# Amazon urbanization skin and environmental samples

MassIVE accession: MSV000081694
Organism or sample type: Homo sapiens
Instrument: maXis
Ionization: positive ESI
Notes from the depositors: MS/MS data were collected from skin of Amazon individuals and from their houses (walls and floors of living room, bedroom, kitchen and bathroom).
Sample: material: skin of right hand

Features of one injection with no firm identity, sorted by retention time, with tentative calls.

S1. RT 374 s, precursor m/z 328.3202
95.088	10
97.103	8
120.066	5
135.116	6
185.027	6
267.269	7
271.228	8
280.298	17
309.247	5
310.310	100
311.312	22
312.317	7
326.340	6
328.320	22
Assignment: C20H42NO2+; most likely C20H41NO2 as [M+H]+. No structure assigned.
Annotated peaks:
135.116: C10H15+
267.269: C18H35O+ (C2H7NO lost)
310.310: C20H40NO+ (H2O lost)
328.320: C20H42NO2+ precursor

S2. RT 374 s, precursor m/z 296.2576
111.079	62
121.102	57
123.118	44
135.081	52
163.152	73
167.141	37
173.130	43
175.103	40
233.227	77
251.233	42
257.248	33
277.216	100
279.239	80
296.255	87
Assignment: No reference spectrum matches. Formula: undetermined. Low-mass fragments fit 123.118 C9H15+, 121.102 C9H13+.

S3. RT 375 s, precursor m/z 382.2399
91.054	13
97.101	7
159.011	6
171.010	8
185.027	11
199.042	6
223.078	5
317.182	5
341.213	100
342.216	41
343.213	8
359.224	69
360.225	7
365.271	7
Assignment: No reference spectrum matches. Formula: undetermined. Low-mass fragments fit 97.101 C7H13+, 91.054 C7H7+.

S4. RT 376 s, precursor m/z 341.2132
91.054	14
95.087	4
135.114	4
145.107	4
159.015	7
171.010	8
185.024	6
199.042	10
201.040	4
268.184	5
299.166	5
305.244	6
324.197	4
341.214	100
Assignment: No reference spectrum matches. Tentative formulas, best first: C19H33O3S+ 0.18. Losses from the precursor: C3H6 to 299.166.

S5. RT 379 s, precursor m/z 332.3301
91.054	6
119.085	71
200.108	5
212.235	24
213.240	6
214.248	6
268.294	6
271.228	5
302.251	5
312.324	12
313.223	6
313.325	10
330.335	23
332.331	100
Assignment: Likely Benzyl-dimethyl-tetradecylammonium, CCCCCCCCCCCCCC[N+](C)(C)Cc1ccccc1 or a close isomer (C23H42N, [M]+). Likely class: Benzene and substituted derivatives. This scan alone may not settle the call.
Candidates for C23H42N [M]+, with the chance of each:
Benzyl-dimethyl-tetradecylammonium, CCCCCCCCCCCCCC[N+](C)(C)Cc1ccccc1: 0.89
something else: 0.11
Annotated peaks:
91.054: C7H7+
119.085: C9H11+
332.331: C23H42N+ precursor

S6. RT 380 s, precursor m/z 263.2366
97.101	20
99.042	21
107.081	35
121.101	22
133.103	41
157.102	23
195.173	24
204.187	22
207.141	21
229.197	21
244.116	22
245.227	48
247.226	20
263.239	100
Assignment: Composition C18H31O+; not identified further. Some main peaks are unassigned, so the spectrum may be mixed.

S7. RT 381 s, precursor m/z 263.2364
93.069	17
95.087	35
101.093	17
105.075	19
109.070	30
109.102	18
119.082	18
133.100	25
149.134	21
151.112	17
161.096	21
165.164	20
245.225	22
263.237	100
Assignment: Composition C18H31O+; not identified further. This scan alone may not settle the call. Some main peaks are unassigned, so the spectrum may be mixed.

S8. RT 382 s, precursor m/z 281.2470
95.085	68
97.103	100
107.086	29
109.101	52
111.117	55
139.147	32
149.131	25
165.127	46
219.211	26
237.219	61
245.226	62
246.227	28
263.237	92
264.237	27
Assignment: Composition C18H33O2+; not identified further. Likely class: Fatty Acyls.
Annotated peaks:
95.085: C7H11+
107.086: C8H11+
109.101: C8H13+
111.117: C8H15+
139.147: C10H19+
165.127: C11H17O+
219.211: C16H27+ (C2H6O2 lost)
245.226: C18H29+ (2 H2O lost)
263.237: C18H31O+ (H2O lost)

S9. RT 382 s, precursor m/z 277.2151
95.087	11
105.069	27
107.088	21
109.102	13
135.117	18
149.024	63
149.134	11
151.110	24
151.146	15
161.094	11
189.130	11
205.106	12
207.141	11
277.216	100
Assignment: Ion formula probably C18H29O2+. This scan alone may not settle the call. Some main peaks are unassigned, so the spectrum may be mixed.

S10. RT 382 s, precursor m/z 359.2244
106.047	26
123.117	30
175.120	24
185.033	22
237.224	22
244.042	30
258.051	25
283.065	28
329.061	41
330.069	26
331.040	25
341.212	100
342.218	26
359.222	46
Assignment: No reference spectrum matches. Formula: undetermined. Losses from the precursor: H2O to 341.212. Low-mass fragments fit 123.117 C9H15+.

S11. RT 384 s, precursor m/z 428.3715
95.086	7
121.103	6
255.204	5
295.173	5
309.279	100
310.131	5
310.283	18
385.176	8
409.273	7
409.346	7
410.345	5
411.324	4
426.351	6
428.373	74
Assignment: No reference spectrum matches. Tentative formulas, best first: C25H50NO4+ 0.23. Low-mass fragments fit 95.086 C7H11+.

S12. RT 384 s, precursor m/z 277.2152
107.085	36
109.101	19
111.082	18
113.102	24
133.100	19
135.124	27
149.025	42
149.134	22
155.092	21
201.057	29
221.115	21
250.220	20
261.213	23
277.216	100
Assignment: Ion formula probably C18H29O2+. This scan alone may not settle the call. Some main peaks are unassigned, so the spectrum may be mixed.

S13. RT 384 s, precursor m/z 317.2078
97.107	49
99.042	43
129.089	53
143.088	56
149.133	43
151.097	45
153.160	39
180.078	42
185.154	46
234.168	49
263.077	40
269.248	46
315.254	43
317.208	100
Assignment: Ion formula probably C18H30NaO3+. This ion alone may not settle the call. Some main peaks are unassigned, so the spectrum may be mixed.

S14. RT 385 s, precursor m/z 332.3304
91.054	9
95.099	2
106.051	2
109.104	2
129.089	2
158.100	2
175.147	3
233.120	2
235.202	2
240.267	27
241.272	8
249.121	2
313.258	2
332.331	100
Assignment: Composition C23H42N+; not identified further.

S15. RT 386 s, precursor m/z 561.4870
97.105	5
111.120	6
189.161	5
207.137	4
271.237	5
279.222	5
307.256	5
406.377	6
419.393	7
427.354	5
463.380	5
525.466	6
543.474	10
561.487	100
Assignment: Ion formula probably C36H65O4+.

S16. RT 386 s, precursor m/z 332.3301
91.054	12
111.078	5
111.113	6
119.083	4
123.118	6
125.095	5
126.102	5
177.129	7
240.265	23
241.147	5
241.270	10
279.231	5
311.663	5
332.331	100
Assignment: Ion formula probably C23H42N+.

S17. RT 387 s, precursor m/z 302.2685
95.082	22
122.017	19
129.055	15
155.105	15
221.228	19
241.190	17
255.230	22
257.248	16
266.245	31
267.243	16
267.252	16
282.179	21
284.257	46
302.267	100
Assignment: Composition C17H36NO3+; not identified further. Some main peaks are unassigned, so the spectrum may be mixed.

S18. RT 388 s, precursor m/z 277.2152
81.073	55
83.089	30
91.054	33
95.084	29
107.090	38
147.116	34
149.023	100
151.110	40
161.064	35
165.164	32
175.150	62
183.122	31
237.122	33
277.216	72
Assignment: Ion formula probably C18H29O2+. Some main peaks are unassigned, so the spectrum may be mixed.

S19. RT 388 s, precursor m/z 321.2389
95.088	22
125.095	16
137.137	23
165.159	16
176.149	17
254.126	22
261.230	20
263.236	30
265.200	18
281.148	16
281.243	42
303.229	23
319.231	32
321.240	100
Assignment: Ion formula probably C18H34NaO3+. The call may need more than this one scan.

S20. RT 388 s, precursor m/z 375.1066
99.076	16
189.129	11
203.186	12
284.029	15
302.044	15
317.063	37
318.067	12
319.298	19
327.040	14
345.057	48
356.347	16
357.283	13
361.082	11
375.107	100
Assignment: Ion formula probably C19H19O8+.

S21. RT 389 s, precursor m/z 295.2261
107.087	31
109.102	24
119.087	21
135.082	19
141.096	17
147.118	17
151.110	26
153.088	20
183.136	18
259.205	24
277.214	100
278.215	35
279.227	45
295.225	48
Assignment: Composition C18H31O3+; not identified further. This scan alone may not settle the call.

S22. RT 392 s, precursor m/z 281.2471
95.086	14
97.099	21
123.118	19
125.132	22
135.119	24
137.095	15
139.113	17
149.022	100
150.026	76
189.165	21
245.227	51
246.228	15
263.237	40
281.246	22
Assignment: Composition C18H33O2+; not identified further. Some main peaks are unassigned, so the spectrum may be mixed.

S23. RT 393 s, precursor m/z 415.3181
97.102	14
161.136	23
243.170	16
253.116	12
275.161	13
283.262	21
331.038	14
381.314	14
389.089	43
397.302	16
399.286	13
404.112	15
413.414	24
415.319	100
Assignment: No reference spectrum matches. Formula: undetermined. Low-mass fragments fit 97.102 C7H13+.

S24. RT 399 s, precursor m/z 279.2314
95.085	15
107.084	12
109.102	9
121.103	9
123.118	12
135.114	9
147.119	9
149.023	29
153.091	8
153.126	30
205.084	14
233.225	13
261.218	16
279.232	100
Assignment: Composition C18H31O2+; not identified further.

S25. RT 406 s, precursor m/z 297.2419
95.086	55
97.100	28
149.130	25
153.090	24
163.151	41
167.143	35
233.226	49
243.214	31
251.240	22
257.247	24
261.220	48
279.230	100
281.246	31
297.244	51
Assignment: Composition C18H33O3+; not identified further.

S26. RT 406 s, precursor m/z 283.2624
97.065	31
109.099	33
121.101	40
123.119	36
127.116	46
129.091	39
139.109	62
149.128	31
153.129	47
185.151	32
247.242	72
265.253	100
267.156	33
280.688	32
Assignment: Composition C18H35O2+; not identified further. Some main peaks are unassigned, so the spectrum may be mixed.

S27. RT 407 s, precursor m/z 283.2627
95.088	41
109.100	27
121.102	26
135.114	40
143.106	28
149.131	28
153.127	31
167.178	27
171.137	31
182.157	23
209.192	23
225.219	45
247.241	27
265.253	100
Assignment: Composition C18H35O2+; not identified further. Some main peaks are unassigned, so the spectrum may be mixed.

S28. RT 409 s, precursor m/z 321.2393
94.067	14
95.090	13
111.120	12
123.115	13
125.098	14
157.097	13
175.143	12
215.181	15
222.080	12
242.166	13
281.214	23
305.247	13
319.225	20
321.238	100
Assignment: Ion formula probably C18H34NaO3+. This ion alone may not settle the call.

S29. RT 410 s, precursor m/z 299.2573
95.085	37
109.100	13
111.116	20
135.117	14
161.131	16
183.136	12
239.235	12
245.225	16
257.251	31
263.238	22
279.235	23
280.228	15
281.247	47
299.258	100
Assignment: Composition C18H35O3+; not identified further.
